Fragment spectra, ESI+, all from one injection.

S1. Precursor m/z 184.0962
(113.9637,100)
(138.0914,87) [C8H12NO+ (loss of CH2O2)]
(166.0863,86) [C9H12NO2+ (loss of H2O)]
(184.0969,81) [precursor]
(124.0757,80) [C7H10NO+ (loss of C2H4O2)]
(139.0285,45)
(131.9743,42)
(140.0363,40)
(139.0754,40) [C8H11O2+ (loss of CH3NO)]
(167.0703,36) [C9H11O3+ (loss of NH3)]
(149.0417,29)
(84.9598,25)
(123.0804,22) [C8H11O+ (loss of CH3NO2)]
(159.9692,21)
Best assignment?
Ion C9H14NO3+, likely [M+H]+ of C9H13NO3; structure open. RT = 1.5 min

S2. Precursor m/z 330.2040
(159.1019,100) [C8H15O3+ (loss of C7H13N3O2)]
(116.0706,99) [C5H10NO2+]
(84.0809,99) [C5H10N+]
(70.0655,99) [C4H8N+]
(86.0965,93) [C5H12N+]
(72.0811,80) [C4H10N+]
(187.1442,72) [C9H19N2O2+ (loss of C6H9NO3)]
(225.0869,44)
(130.0864,38) [C6H12NO2+]
(229.1548,37) [C11H21N2O3+ (loss of C4H7NO2)]
(110.0713,25) [C5H8N3+]
(129.1021,22) [C6H13N2O+]
(85.0650,21) [C5H9O+]
(249.1240,21) [C13H17N2O3+ (loss of C2H11NO2)]
What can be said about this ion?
Tentative composition C15H28N3O5+. A better scan would help confirm this. RT = 1.5 min

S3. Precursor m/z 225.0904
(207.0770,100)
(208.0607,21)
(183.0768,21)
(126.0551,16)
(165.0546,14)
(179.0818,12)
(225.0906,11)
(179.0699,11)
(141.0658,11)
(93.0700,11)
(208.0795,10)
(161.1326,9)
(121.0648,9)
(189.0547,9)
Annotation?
Tentative composition C15H13O2+. This spectrum alone may not be enough to confirm it. RT = 1.5 min

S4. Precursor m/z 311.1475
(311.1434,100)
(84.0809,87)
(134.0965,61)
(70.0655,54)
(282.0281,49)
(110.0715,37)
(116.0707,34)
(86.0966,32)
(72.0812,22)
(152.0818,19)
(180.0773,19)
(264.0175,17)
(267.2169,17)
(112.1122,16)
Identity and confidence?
Low-mass fragments fit 134.0965 C9H12N+, 116.0707 C5H10NO2+, 112.1122 C7H14N+, 86.0966 C5H12N+, 84.0809 C5H10N+, 72.0812 C4H10N+, 70.0655 C4H8N+. Often a marker: 86.0966 (leucine or isoleucine immonium), 84.0809 (lysine or pipecolate immonium), 70.0655 (proline immonium); isomers are possible. RT = 1.5 min

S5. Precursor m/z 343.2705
(343.2705,100) [precursor]
(188.1758,38) [C9H22N3O+ (loss of C8H13NO2)]
(128.1070,38) [C7H14NO+]
(100.0757,38) [C5H10NO+]
(70.0655,31) [C4H8N+]
(213.1597,30) [C11H21N2O2+ (loss of C6H14N2O)]
(86.0965,29) [C5H12N+]
(171.1492,20) [C9H19N2O+ (loss of C8H16N2O2)]
(72.0811,17) [C4H10N+]
(84.0809,16) [C5H10N+]
(114.0914,15) [C6H12NO+]
(185.0921,11) [C8H13N2O3+ (loss of C9H22N2)]
(110.0713,11) [C5H8N3+]
(116.0706,10) [C5H10NO2+]
Best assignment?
Ion C17H35N4O3+, likely [M+H]+ of C17H34N4O3; structure open. RT = 1.5 min

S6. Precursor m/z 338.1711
(84.0809,100) [C5H10N+]
(145.0971,87) [C6H13N2O2+ (loss of C10H11NO3)]
(120.0807,81) [C8H10N+]
(180.0769,77) [C8H10N3O2+ (loss of C8H14O3)]
(100.0756,71) [C5H10NO+]
(182.0812,69) [C9H12NO3+ (loss of C7H12N2O2)]
(173.0920,68) [C7H13N2O3+ (loss of C9H11NO2)]
(86.0965,67) [C5H12N+]
(70.0654,63) [C4H8N+]
(166.0861,58) [C9H12NO2+ (loss of C7H12N2O3)]
(164.0709,52) [C9H10NO2+ (loss of C7H14N2O3)]
(150.0549,50) [C8H8NO2+ (loss of C8H16N2O3)]
(74.0602,46) [C3H8NO+]
(110.0600,45) [C6H8NO+]
Best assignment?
Tentatively Ala-Thr-Phe, CC(N)C(=O)NC(C(=O)NC(Cc1ccccc1)C(=O)O)C(C)O or a related isomer (C16H23N3O5, [M+H]+). RT = 1.5 min.
Chance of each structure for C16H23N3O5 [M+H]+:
  Thr-Ala-Phe, CC(NC(=O)C(N)C(C)O)C(=O)NC(Cc1ccccc1)C(=O)O, p=0.18
  Ala-Thr-Phe, CC(N)C(=O)NC(C(=O)NC(Cc1ccccc1)C(=O)O)C(C)O, p=0.11
  none of these, p=0.71

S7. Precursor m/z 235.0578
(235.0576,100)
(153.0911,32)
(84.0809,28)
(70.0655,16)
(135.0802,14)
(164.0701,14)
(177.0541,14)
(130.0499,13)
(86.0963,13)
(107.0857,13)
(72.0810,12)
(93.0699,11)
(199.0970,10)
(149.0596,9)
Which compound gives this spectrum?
Low-mass fragments fit 130.0499 C5H8NO3+, 107.0857 C8H11+, 93.0699 C7H9+, 86.0963 C5H12N+, 84.0809 C5H10N+, 72.0810 C4H10N+, 70.0655 C4H8N+. Often a marker: 86.0963 (leucine or isoleucine immonium), 84.0809 (lysine or pipecolate immonium), 70.0655 (proline immonium); isomers are possible. RT = 1.5 min

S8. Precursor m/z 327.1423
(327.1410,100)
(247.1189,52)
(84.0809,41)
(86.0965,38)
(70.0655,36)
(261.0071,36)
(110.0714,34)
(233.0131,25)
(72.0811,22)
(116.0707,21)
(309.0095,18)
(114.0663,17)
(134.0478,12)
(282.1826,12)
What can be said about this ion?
Low-mass fragments fit 116.0707 C5H10NO2+, 86.0965 C5H12N+, 84.0809 C5H10N+, 72.0811 C4H10N+, 70.0655 C4H8N+. Often a marker: 86.0965 (leucine or isoleucine immonium), 84.0809 (lysine or pipecolate immonium), 70.0655 (proline immonium); isomers are possible. RT = 1.5 min

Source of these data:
Organism: Mus musculus
Instrument: Q Exactive
Preparation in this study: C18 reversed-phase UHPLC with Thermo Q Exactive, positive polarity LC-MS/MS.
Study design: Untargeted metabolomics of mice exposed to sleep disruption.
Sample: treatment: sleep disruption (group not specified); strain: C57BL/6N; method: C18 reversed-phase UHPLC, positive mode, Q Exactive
Title: ONR MouseStudy
